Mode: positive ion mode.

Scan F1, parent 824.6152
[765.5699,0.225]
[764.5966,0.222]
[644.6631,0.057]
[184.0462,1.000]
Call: Ion formula C47H87NO8P+; adduct and structure open. A better scan would help confirm this. Elutes at 21.7 min.

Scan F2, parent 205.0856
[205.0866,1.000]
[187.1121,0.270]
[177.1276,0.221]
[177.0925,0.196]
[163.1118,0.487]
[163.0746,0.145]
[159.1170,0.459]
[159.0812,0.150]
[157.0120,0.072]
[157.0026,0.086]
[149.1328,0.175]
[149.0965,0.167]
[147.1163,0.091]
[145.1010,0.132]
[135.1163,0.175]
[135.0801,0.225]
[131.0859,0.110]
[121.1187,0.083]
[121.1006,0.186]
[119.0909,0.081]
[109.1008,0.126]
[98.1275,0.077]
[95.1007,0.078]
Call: Tentative composition C12H13O3+. A better scan would help confirm this. Elutes at 21.8 min.

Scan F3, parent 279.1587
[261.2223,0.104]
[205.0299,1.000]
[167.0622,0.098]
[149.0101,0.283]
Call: Tentative composition C16H23O4+. A better scan would help confirm this. Much of the strong signal is not assigned to this ion. Elutes at 21.9 min.

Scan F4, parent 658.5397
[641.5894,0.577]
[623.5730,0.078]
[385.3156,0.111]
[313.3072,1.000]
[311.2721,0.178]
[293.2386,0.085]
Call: Ion formula C41H72NO5+; adduct and structure open. A better scan would help confirm this. Elutes at 22.0 min.

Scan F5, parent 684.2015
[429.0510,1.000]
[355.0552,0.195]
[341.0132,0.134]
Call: Reads as siloxane background ion. A better scan would help confirm this. Elutes at 22.0 min.

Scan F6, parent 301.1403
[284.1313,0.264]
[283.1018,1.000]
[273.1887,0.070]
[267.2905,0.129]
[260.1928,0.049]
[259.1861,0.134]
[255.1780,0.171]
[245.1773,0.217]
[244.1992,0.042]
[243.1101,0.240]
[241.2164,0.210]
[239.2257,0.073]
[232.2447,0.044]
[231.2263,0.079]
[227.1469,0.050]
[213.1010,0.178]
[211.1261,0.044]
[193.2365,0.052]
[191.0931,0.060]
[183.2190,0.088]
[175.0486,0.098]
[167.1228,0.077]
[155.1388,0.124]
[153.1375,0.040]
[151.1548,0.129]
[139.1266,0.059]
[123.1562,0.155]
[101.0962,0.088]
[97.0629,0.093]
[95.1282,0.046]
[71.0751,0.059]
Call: Ion formula C16H22NaO4+; adduct and structure open. This ion alone may not settle the call. Much of the strong signal is not assigned to this ion. Elutes at 22.1 min.

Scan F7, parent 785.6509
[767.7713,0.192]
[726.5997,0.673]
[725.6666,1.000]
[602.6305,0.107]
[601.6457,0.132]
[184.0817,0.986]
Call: Tentative composition C45H90N2O6P+. A better scan would help confirm this. Elutes at 22.1 min.

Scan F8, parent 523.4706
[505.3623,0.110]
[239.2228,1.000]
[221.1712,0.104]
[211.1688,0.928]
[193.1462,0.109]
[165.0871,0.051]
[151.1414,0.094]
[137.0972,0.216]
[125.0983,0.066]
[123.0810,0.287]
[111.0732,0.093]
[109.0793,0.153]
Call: Tentative composition C33H63O4+. Elutes at 22.2 min.

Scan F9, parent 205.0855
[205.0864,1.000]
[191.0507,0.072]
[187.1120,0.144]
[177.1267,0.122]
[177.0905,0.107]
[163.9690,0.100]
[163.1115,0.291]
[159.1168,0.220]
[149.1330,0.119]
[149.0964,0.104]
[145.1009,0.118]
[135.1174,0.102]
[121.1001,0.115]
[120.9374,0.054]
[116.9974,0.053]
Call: Ion formula C12H13O3+; adduct and structure open. Possibly formed in the source. Elutes at 22.2 min.

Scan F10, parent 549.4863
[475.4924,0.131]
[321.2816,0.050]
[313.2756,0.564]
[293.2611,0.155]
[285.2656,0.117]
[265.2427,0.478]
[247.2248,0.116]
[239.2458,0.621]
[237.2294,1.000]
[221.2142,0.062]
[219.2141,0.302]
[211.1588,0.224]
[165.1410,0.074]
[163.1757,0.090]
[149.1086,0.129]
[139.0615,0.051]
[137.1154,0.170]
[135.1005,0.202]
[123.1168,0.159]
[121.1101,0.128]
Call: Ion formula C35H65O4+; adduct and structure open. A better scan would help confirm this. Elutes at 22.3 min.

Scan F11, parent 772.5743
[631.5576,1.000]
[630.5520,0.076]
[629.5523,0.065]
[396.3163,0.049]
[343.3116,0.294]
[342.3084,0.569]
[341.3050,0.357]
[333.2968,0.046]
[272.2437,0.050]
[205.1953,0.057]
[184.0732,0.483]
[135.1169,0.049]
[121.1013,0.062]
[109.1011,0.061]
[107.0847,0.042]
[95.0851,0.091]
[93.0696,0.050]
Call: Ion formula C43H81NO8P+; adduct and structure open. Class: Glycerophospholipids. The selected precursor is its M+2 isotope peak. Elutes at 22.3 min.

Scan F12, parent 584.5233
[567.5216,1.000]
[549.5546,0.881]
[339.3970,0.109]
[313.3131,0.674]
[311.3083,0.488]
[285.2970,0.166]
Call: Tentative composition C35H70NO5+. Elutes at 22.3 min.

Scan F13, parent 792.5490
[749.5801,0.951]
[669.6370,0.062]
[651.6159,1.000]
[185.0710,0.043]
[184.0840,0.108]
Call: Tentative composition C43H80NNaO8P+. A better scan would help confirm this. Much of the strong signal is not assigned to this ion. Elutes at 22.3 min.

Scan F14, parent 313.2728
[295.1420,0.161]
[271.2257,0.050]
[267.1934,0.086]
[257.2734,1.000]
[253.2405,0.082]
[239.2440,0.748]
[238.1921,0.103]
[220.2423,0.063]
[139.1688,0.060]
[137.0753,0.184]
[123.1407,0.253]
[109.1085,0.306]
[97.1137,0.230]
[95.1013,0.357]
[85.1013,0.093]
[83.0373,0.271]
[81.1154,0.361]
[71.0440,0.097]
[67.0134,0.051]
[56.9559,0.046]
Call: Ion formula C19H37O3+; adduct and structure open. A better scan would help confirm this. Much of the strong signal is not assigned to this ion. Elutes at 22.3 min.

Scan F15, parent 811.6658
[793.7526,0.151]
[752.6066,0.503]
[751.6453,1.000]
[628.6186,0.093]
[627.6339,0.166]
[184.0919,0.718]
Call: Probably SM 42:3;O2, C47H91N2O6P, as [M+H]+. A better scan would help confirm this. Elutes at 22.4 min.
Peak formulas, by exact mass: 751.6453: C45H88N2O4P+; 752.6066: C45H85O6P+•

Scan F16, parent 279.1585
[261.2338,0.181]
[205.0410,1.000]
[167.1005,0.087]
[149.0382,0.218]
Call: Ion formula C16H23O4+; adduct and structure open. A better scan would help confirm this. Much of the strong signal is not assigned to this ion. Elutes at 22.4 min.

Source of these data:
Organism or sample type: Homo sapiens
Acquired on: LTQ Orbitrap Velos
Material: hepatocarcinoma cell line cells
Treatment: Ebola virus infection
Extract: chloroform/methanol lipid phase (MPLEx)
Time: 8 h
Method: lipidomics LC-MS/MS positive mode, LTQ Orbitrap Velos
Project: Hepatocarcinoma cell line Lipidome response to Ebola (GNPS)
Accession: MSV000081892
